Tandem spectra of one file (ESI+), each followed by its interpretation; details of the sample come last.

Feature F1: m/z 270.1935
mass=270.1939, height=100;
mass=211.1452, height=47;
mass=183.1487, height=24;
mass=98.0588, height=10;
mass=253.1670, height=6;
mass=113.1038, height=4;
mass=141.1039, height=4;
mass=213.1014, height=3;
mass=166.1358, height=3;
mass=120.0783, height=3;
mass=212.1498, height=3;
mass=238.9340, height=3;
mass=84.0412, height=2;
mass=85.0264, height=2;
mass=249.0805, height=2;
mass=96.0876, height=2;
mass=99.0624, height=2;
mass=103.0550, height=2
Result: Mass differences fit NH3 to 253.1670. Composition C12H24N5O2+; not identified further. A better scan would help confirm this. RT = 49 s

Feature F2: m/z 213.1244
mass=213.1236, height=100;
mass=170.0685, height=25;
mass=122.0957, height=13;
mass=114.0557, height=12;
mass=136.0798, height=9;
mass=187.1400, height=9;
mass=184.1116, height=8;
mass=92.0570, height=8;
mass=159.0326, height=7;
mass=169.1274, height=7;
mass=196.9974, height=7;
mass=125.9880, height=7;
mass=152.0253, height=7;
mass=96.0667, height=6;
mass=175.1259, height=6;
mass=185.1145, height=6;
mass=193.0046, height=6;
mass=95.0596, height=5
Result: Tentative composition C10H17N2O3+. A better scan would help confirm this. RT = 47 s

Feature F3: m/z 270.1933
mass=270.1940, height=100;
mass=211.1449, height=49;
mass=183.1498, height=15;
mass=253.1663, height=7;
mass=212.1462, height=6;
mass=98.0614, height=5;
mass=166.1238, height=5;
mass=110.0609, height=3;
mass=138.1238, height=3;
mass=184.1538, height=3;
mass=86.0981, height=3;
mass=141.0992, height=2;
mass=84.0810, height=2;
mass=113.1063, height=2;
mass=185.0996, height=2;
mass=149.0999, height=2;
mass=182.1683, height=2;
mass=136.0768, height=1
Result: Mass differences fit NH3 to 253.1663. Assigned ions: 253.1663 C12H21N4O2+, 211.1449 C11H19N2O2+, 183.1498 C10H19N2O+, 113.1063 C6H13N2+, 110.0609 C6H8NO+, 84.0810 C5H10N+. [M+H]+ of C12H23N5O2; a weak lead is cyclo(L-Leu-Arg), CC(C)CC1NC(=O)C(CCCNC(=N)N)NC1=O or something close to it. Estimated probability 0.50. RT = 48 s.
Candidates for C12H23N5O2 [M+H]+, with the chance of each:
cyclo(L-Leu-Arg), CC(C)CC1NC(=O)C(CCCNC(=N)N)NC1=O: 0.36
CCC(C)C1NC(=O)C(CCCNC(=N)N)NC1=O (in silico): 0.08
other: 0.56

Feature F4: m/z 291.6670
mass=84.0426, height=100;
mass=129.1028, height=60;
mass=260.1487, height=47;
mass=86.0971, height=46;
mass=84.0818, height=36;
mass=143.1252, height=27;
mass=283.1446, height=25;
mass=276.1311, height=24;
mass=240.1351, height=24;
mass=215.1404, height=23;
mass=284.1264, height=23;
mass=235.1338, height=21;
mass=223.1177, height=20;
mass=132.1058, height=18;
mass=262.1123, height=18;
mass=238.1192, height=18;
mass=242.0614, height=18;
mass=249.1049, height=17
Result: By mass alone: 86.0971 C5H12N+, 84.0818 C5H10N+. Possible markers: 86.0971 (leucine or isoleucine immonium), 84.0818 (lysine or pipecolate immonium). Formula: undetermined. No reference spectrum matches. RT = 49 s

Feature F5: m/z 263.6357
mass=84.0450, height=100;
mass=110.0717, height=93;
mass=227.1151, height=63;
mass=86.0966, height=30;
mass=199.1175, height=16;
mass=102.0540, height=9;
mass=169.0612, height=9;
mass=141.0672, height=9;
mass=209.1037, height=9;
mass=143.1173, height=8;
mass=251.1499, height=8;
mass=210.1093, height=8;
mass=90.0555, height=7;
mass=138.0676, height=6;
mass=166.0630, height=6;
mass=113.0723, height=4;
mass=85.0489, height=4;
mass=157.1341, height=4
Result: Formula: undetermined. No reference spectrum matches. RT = 42 s

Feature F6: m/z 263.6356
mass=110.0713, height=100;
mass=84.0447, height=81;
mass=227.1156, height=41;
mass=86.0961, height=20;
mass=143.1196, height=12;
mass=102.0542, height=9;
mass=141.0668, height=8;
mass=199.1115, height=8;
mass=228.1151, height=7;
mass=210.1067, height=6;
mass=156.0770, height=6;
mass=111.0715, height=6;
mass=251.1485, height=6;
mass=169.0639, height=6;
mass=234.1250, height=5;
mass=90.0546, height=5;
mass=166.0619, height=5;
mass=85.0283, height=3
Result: Formula: undetermined. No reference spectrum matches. RT = 41 s

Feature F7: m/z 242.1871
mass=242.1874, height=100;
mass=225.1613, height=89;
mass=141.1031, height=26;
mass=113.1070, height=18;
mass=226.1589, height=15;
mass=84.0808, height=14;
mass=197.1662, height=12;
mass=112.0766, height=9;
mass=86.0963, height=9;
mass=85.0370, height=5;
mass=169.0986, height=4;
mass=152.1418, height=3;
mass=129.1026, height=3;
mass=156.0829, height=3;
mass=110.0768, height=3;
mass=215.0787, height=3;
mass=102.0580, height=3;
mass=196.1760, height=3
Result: Mass differences fit CH3NO to 197.1662. Tentative composition C12H24N3O2+. A better scan would help confirm this. RT = 38 s

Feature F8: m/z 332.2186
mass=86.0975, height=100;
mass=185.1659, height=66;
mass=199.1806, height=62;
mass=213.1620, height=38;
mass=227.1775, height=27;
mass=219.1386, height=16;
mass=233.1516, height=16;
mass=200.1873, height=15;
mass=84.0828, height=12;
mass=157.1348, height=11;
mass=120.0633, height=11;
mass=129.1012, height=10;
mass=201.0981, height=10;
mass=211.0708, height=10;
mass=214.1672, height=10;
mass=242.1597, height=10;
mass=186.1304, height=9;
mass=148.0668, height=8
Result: Tentative composition C15H30N3O5+. A better scan would help confirm this. RT = 48 s

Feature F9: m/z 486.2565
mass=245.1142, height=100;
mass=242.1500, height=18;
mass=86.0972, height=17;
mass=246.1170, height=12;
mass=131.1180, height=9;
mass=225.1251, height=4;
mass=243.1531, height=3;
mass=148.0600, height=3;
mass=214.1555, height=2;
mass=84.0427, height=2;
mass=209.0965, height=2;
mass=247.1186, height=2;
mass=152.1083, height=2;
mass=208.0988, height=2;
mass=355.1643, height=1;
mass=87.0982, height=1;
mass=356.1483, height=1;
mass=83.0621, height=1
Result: Fragments: 245.1142 C10H17N2O5+, 242.1500 C11H20N3O3+, 131.1180 C6H15N2O+, 86.0972 C5H12N+. Tentative composition C21H36N5O8+. Estimated probability 0.82. RT = 42 s

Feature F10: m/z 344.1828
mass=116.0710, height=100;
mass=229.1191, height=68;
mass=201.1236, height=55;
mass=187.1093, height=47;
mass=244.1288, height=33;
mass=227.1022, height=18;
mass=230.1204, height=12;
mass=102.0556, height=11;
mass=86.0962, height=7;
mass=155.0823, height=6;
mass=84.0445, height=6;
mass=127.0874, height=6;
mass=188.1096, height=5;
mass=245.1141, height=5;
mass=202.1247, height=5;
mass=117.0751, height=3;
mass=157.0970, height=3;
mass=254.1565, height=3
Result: [M+H]+ of C15H25N3O6; a weak lead is Val-Glu-Pro, CC(C)C(N)C(=O)NC(CCC(=O)O)C(=O)N1CCCC1C(=O)O or something close to it. Estimated probability 0.62. RT = 34 s.
Candidates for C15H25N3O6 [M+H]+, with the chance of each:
Val-Glu-Pro, CC(C)C(N)C(=O)NC(CCC(=O)O)C(=O)N1CCCC1C(=O)O: 0.62
Glu-Val-Pro, CC(C)C(NC(=O)C(N)CCC(=O)O)C(=O)N1CCCC1C(=O)O: 0.07
other: 0.31

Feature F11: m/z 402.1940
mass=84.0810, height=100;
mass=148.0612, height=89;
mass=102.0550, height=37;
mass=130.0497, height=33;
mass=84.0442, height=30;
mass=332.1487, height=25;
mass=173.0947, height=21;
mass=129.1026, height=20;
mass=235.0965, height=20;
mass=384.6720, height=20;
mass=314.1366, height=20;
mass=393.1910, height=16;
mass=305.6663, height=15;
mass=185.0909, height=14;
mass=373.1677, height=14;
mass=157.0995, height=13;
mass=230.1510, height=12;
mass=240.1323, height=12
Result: By mass alone: 130.0497 C5H8NO3+, 129.1026 C6H13N2O+, 102.0550 C4H8NO2+, 84.0810 C5H10N+, 84.0442 C4H6NO+. Possible markers: 84.0810 (lysine or pipecolate immonium), 84.0442 (glutamate or glutamine fragment). Formula: undetermined. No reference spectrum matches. RT = 42 s

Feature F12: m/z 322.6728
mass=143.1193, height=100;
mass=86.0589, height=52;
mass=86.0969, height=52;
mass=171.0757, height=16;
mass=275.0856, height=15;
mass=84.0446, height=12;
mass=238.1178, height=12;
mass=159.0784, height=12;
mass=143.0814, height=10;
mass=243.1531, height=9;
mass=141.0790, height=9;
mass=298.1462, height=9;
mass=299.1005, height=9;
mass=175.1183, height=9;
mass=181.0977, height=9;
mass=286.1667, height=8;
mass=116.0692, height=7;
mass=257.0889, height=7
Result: By mass alone: 116.0692 C5H10NO2+, 86.0969 C5H12N+, 86.0589 C4H8NO+, 84.0446 C4H6NO+. Possible markers: 86.0969 (leucine or isoleucine immonium). Formula: undetermined. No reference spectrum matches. RT = 40 s

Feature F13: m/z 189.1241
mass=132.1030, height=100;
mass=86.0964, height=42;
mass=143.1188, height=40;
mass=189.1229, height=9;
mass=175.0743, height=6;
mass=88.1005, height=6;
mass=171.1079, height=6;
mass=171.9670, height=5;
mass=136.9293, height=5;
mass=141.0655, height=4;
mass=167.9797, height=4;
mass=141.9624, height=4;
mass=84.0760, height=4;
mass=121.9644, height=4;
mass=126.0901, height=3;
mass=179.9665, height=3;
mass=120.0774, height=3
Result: Mass differences fit CH2O2 to 143.1188. Composition C8H17N2O3+; not identified further. A better scan would help confirm this. RT = 38 s

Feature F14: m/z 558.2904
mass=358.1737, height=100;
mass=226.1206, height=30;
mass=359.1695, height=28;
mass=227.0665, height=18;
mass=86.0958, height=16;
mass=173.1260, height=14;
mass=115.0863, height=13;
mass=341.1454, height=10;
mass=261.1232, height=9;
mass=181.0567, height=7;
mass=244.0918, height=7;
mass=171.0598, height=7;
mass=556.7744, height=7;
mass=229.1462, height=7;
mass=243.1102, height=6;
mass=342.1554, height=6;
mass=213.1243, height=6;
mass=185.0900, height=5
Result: Likely formula C23H39N7O9 ([M+H]+, ion C23H40N7O9+). Likely class: Polypeptides. A better scan would help confirm this. Estimated probability 0.92. RT = 45 s.
Candidates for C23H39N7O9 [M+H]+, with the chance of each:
CC(C)CC(NC(=O)C(N)CO)C(=O)N1CCCC1C(=O)NC(CCC(N)=O)C(=O)NC(CC(N)=O)C(=O)O: 0.15
CCC(C)C(NC(=O)C(N)CO)C(=O)N1CCCC1C(=O)NC(CCC(N)=O)C(=O)NC(CC(N)=O)C(=O)O (in silico): 0.08
other: 0.77

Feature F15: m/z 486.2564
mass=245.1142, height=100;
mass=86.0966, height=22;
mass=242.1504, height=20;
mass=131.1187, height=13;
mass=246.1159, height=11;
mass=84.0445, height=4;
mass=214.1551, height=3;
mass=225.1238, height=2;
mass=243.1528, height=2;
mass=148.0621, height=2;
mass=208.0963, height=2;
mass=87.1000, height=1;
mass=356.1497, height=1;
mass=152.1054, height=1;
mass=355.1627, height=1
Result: Peaks explained: 245.1142 C10H17N2O5+, 86.0966 C5H12N+. Tentative composition C21H36N5O8+. Estimated probability 0.82. RT = 42 s

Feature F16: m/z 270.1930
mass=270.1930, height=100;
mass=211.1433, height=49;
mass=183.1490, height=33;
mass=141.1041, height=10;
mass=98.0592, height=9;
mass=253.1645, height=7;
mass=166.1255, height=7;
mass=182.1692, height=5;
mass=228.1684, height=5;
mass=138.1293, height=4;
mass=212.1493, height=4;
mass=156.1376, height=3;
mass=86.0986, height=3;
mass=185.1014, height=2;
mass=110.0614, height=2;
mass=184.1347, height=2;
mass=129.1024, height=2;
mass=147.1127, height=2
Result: Mass differences fit NH3 to 253.1645. Fragment formulas: 211.1433 C11H19N2O2+, 183.1490 C10H19N2O+. [M+H]+ of C12H23N5O2; a weak lead is cyclo(L-Leu-Arg), CC(C)CC1NC(=O)C(CCCNC(=N)N)NC1=O or something close to it. Estimated probability 0.59. RT = 48 s.
Candidates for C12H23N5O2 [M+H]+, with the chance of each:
cyclo(L-Leu-Arg), CC(C)CC1NC(=O)C(CCCNC(=N)N)NC1=O: 0.59
CCC(C)C1NC(=O)C(CCCNC(=N)N)NC1=O (in silico): 0.05
other: 0.36

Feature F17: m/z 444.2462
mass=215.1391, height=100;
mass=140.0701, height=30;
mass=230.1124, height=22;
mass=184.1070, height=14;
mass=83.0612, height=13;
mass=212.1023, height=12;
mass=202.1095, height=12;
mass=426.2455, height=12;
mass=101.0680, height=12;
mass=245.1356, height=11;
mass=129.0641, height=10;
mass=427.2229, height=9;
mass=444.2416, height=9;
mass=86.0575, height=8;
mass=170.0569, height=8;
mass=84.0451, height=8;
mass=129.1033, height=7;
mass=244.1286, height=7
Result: Likely formula C19H33N5O7 ([M+H]+, ion C19H34N5O7+). A better scan would help confirm this. Estimated probability 0.78. RT = 44 s

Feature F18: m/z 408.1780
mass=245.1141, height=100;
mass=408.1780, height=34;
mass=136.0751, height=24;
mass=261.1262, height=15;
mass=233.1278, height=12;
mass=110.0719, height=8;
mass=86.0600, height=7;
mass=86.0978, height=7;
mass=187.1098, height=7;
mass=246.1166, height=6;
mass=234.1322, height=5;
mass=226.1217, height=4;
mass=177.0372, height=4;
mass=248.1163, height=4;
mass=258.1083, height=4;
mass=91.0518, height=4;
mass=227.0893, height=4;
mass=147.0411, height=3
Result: Fragment formulas: 245.1141 C10H17N2O5+, 233.1278 C13H17N2O2+, 136.0751 C8H10NO+, 110.0719 C5H8N3+. Tentative composition C19H26N3O7+. Estimated probability 0.58. RT = 46 s.
Candidates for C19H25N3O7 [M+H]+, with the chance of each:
Tyr-Pro-Glu, NC(Cc1ccc(O)cc1)C(=O)N1CCCC1C(=O)NC(CCC(=O)O)C(=O)O: 0.20
other: 0.80

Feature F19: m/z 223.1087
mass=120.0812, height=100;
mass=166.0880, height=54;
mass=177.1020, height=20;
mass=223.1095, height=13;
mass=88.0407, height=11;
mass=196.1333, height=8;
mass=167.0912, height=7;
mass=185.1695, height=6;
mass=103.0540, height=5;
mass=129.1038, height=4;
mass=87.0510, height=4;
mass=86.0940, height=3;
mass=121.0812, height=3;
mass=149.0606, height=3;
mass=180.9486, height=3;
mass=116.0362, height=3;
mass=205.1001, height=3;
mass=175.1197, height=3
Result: Mass differences fit CH2O2 to 177.1020. [M+H]+ of C11H14N2O3; probably Glycyl-phenylalanine, NCC(=O)NC(Cc1ccccc1)C(=O)O or a near isomer. A better scan would help confirm this. Estimated probability 0.85. RT = 50 s.
Candidates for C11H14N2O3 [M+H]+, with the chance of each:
Glycyl-phenylalanine, NCC(=O)NC(Cc1ccccc1)C(=O)O: 0.85
other: 0.15

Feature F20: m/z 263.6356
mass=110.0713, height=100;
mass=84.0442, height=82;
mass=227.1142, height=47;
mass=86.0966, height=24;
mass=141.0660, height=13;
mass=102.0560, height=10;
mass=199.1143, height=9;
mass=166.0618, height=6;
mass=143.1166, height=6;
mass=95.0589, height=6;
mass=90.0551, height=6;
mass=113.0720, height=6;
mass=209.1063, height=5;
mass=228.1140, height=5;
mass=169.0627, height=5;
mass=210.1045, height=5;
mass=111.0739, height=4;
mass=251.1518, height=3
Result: Formula: undetermined. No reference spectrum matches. RT = 41 s

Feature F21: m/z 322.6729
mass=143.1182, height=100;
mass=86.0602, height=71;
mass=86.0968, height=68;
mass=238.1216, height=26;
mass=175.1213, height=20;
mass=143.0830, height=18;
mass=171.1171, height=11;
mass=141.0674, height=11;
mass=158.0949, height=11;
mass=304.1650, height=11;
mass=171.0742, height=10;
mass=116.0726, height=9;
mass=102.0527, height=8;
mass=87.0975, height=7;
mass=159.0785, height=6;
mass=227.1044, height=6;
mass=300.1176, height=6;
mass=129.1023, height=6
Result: By mass alone: 86.0968 C5H12N+, 86.0602 C4H8NO+. Possible markers: 86.0968 (leucine or isoleucine immonium). Formula: undetermined. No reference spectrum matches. RT = 37 s

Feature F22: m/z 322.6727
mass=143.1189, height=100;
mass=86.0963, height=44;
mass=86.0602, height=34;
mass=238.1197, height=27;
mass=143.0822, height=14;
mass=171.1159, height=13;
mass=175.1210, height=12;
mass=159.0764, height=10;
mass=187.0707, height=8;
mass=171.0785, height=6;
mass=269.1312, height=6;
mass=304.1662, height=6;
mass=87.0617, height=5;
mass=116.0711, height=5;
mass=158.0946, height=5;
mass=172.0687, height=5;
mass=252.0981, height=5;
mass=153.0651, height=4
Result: By mass alone: 86.0963 C5H12N+, 86.0602 C4H8NO+. Possible markers: 86.0963 (leucine or isoleucine immonium). Formula: undetermined. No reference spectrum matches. RT = 39 s

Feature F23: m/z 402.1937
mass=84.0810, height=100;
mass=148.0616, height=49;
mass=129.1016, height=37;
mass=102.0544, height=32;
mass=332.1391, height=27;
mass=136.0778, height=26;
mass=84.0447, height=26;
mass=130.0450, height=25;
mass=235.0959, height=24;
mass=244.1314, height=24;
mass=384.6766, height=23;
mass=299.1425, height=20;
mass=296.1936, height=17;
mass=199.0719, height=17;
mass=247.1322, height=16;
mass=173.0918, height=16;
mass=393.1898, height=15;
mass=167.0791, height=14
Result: By mass alone: 102.0544 C4H8NO2+, 84.0810 C5H10N+, 84.0447 C4H6NO+. Possible markers: 84.0810 (lysine or pipecolate immonium), 84.0447 (glutamate or glutamine fragment). Formula: undetermined. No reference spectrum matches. RT = 43 s

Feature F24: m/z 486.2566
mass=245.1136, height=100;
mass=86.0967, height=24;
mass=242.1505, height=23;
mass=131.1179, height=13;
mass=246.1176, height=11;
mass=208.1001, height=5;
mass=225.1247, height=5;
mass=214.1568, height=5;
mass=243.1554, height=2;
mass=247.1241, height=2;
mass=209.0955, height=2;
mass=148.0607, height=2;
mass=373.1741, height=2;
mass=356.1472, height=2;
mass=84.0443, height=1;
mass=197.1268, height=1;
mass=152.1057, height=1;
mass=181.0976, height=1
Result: Composition C21H36N5O8+; not identified further. A better scan would help confirm this. Estimated probability 0.95. RT = 41 s

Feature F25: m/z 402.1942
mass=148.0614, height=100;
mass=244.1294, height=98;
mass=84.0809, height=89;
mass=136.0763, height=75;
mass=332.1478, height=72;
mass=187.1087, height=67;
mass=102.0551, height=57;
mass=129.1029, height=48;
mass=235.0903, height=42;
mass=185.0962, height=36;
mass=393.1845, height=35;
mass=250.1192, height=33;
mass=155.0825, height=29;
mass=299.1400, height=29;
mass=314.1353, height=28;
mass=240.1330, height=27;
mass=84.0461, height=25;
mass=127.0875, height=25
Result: By mass alone: 136.0763 C8H10NO+, 129.1029 C6H13N2O+, 102.0551 C4H8NO2+, 84.0809 C5H10N+. Possible markers: 136.0763 (tyrosine immonium), 84.0809 (lysine or pipecolate immonium). Formula: undetermined. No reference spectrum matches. RT = 44 s

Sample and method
Source given for the study: Homo sapiens
Mass spectrometer: maXis
Preparation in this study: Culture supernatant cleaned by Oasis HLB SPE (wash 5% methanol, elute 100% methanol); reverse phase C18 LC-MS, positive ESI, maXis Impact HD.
Sample metadata: method: C18 reverse phase, positive ESI, maXis Impact HD; medium: brain heart infusion broth; material: culture supernatant; strain: Proteus mirabilis WGLW6; extract: SPE, 100% methanol elution; setting: aerobic
Study: HMP cultures full set
Repository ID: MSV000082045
